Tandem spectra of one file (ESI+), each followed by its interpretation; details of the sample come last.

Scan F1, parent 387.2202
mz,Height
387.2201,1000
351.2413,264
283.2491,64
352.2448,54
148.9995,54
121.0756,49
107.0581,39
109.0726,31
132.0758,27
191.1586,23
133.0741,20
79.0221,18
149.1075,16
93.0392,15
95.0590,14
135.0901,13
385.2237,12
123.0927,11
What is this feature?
Low-mass fragments fit 149.1075 C9H13N2+, 121.0756 C7H9N2+. RT 2.9 min.

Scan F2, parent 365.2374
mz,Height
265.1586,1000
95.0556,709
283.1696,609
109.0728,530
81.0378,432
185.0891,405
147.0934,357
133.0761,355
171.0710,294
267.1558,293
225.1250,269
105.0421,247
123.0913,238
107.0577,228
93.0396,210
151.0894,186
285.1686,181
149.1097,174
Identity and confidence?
Low-mass fragments fit 133.0761 C8H9N2+, 123.0913 C7H11N2+. RT 2.9 min.

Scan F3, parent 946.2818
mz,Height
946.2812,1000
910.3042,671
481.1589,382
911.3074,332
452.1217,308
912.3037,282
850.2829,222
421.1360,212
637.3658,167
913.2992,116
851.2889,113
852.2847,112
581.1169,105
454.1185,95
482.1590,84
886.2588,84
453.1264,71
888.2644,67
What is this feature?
Losses from the precursor: HCl to 910.3042, C2H4O2 to 886.2588. RT 2.9 min.

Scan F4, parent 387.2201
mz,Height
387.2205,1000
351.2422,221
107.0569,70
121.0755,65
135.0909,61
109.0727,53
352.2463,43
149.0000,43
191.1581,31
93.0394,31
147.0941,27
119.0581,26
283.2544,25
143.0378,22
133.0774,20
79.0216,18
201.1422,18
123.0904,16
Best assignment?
Losses from the precursor: HCl to 351.2422. Low-mass fragments fit 121.0755 C7H9N2+. RT 2.9 min.

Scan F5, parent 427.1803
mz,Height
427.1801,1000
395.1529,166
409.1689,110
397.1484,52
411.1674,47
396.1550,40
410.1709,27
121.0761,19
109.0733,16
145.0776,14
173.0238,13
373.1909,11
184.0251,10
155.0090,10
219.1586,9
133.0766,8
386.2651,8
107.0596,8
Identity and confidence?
Losses from the precursor: H2O to 409.1689, CH4O to 395.1529. Low-mass fragments fit 133.0766 C8H9N2+, 121.0761 C7H9N2+. RT 2.9 min.

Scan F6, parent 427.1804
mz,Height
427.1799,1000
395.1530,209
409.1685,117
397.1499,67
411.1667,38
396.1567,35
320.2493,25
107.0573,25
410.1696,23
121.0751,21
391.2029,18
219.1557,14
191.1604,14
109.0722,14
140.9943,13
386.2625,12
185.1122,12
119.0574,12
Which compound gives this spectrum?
Losses from the precursor: H2O to 409.1685, CH4O to 395.1530. RT 3.0 min.

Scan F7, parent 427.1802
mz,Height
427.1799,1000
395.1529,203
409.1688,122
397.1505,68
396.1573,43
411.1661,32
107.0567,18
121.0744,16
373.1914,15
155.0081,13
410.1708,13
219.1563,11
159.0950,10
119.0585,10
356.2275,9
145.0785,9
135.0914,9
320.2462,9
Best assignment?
Losses from the precursor: H2O to 409.1688, CH4O to 395.1529. RT 3.0 min.

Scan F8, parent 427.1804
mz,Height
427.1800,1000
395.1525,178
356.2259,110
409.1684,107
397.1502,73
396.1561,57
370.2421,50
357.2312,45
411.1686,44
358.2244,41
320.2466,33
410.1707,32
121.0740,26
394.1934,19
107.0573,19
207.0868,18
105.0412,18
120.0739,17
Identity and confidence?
Losses from the precursor: H2O to 409.1684, CH4O to 395.1525. RT 3.0 min.

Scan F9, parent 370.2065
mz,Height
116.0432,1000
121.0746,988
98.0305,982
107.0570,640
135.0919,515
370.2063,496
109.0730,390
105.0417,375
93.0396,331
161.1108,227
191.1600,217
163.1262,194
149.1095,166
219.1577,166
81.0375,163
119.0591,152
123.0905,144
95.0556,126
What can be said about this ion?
Low-mass fragments fit 135.0919 C8H11N2+. RT 3.0 min.

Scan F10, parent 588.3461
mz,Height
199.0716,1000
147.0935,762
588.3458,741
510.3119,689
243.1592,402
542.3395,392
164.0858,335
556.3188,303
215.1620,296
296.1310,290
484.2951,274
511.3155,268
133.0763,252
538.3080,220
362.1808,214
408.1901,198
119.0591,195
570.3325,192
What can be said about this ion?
Losses from the precursor: CH4O to 556.3188, CH2O2 to 542.3395. Low-mass fragments fit 133.0763 C8H9N2+. RT 3.0 min.

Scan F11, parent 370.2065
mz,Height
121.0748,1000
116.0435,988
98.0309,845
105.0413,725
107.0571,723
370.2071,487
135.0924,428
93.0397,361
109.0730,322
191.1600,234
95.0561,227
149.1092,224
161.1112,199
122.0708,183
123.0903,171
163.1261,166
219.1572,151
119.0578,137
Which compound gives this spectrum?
Low-mass fragments fit 122.0708 C6H8N3+. RT 3.1 min.

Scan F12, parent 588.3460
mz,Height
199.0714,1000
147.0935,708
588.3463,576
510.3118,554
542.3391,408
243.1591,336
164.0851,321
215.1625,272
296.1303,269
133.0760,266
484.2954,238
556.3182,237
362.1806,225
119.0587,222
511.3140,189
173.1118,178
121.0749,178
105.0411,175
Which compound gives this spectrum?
Losses from the precursor: CH4O to 556.3182, CH2O2 to 542.3391. Low-mass fragments fit 133.0760 C8H9N2+. RT 3.1 min.

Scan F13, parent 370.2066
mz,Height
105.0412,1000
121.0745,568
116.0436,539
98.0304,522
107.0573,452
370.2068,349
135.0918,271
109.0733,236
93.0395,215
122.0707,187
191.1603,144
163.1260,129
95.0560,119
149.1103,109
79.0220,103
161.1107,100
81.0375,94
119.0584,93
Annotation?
Low-mass fragments fit 135.0918 C8H11N2+, 122.0707 C6H8N3+. RT 3.1 min.

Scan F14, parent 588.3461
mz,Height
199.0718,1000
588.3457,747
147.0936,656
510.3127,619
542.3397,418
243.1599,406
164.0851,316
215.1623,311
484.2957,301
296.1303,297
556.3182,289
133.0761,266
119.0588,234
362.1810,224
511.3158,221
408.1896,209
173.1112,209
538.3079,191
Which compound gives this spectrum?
Losses from the precursor: CH4O to 556.3182, CH2O2 to 542.3397. Low-mass fragments fit 133.0761 C8H9N2+. RT 3.1 min.

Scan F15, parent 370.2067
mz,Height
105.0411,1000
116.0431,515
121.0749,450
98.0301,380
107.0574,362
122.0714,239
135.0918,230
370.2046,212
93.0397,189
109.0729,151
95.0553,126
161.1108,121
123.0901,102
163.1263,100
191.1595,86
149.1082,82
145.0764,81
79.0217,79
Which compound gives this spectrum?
Low-mass fragments fit 145.0764 C9H9N2+, 135.0918 C8H11N2+, 122.0714 C6H8N3+. RT 3.1 min.

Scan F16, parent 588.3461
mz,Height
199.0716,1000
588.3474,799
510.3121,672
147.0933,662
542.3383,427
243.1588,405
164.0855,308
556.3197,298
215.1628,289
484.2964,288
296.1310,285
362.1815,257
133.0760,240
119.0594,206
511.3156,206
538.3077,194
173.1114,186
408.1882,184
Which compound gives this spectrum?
Losses from the precursor: CH4O to 556.3197, CH2O2 to 542.3383. Low-mass fragments fit 133.0760 C8H9N2+. RT 3.2 min.

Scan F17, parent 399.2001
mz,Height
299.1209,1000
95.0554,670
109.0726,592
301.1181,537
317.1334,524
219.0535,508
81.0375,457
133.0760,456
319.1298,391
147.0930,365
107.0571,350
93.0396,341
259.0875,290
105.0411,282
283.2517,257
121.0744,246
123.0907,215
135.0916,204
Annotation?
Low-mass fragments fit 135.0916 C8H11N2+, 133.0760 C8H9N2+. RT 3.2 min.

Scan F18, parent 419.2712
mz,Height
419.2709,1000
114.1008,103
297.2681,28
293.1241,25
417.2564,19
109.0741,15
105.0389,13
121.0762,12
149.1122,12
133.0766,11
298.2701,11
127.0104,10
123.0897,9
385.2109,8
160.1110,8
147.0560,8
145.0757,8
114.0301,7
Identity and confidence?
Low-mass fragments fit 145.0757 C9H9N2+, 133.0766 C8H9N2+, 121.0762 C7H9N2+. RT 3.4 min.

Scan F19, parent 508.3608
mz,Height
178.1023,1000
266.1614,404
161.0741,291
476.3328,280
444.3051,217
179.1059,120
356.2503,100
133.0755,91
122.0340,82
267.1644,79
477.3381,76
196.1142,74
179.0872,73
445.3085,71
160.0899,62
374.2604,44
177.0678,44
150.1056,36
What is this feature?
Losses from the precursor: CH4O to 476.3328. Low-mass fragments fit 133.0755 C8H9N2+. RT 3.4 min.

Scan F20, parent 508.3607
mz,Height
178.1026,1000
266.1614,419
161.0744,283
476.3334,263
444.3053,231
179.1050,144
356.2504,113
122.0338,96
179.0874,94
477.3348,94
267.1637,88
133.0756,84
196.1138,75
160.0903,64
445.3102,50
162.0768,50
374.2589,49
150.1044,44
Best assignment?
Losses from the precursor: CH4O to 476.3334. Low-mass fragments fit 133.0756 C8H9N2+. RT 3.5 min.

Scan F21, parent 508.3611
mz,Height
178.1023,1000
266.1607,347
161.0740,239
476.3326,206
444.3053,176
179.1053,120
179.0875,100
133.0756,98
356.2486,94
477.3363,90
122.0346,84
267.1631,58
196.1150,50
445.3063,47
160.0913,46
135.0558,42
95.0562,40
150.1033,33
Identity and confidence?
Losses from the precursor: CH4O to 476.3326. Low-mass fragments fit 133.0756 C8H9N2+, 122.0346 C5H4N3O+. RT 3.5 min.

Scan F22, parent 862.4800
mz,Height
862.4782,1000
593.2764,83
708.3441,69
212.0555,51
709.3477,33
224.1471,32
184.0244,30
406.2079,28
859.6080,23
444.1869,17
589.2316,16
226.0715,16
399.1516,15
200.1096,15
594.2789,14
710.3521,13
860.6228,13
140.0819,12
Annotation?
Tentative composition C45H69N5NaO8S+. A better scan would help confirm this. RT 3.5 min.
Fragment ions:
140.0819 C6H10N3O+
200.1096 C10H18NOS+
212.0555 C9H10NO5+
224.1471 C13H22NS+
593.2764 C30H42N4NaO5S+
708.3441 C37H50N5O7S+
862.4782 precursor

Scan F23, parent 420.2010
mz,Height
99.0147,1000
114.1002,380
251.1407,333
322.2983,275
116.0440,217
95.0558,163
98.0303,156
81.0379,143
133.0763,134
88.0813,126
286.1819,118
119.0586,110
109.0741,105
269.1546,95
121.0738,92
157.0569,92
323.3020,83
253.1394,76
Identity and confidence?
Low-mass fragments fit 133.0763 C8H9N2+. RT 3.6 min.

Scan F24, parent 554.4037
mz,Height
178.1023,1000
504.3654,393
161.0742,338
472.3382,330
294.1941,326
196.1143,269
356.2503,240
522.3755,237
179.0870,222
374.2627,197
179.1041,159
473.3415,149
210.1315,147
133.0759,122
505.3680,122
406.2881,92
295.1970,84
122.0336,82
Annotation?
Losses from the precursor: CH4O to 522.3755. Low-mass fragments fit 133.0759 C8H9N2+. RT 3.7 min.

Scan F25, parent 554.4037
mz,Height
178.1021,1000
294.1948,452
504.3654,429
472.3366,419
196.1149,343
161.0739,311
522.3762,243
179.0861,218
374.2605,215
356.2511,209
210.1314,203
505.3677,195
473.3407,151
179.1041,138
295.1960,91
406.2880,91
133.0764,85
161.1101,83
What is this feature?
Losses from the precursor: CH4O to 522.3762. Low-mass fragments fit 133.0764 C8H9N2+. RT 3.7 min.

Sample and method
Sample origin: Lyngbya sp.
Acquired on: impact HD
Shrimp association: shrimp
Material: cyanobacterial biomass
Setting: Papua New Guinea
Latitude and longitude as deposited: 10.26 S, 150.77 E
Extract: dichloromethane-methanol (2:1)
Study: Moorena bouillonii extracts
